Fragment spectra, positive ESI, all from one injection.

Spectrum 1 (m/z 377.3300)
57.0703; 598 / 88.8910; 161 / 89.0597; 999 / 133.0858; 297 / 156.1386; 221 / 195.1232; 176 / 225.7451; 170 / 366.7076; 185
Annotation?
Formula: undetermined. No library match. Retention time: 10.7 min.

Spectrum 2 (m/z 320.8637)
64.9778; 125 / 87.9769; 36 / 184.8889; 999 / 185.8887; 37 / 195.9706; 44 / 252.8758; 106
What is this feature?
Likely inorganic or metal-containing ion. Estimated probability 0.80. Retention time: 5.8 min.

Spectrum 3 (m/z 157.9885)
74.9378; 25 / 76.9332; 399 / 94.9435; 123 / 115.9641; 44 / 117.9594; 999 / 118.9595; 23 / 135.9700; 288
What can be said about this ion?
Likely inorganic or metal-containing ion. Estimated probability 0.80. Retention time: 6.0 min.

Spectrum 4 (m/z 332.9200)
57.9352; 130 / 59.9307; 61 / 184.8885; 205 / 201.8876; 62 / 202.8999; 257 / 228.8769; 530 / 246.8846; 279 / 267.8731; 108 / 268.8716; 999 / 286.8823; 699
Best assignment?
Likely inorganic or metal-containing ion. Estimated probability 0.80. Retention time: 6.0 min.

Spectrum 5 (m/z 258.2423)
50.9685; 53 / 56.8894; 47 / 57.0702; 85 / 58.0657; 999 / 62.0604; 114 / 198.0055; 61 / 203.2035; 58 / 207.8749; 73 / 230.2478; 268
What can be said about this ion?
Mass differences fit CO to 230.2478. Ranked ion formulas (unconfirmed): C15H32NO2+ (64% of fragment height). If right, neutral C15H31NO2, [M+H]+. If C15H32NO2+: main product ions: 230.2478 C14H32NO+, 62.0604 C2H8NO+, 58.0657 C3H8N+, 57.0702 C4H9+. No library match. Retention time: 10.6 min.

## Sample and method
Mass spectrometer: Q Exactive
Run type: blank
Method: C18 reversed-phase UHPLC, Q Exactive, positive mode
Study: SEED - Rat Cecum
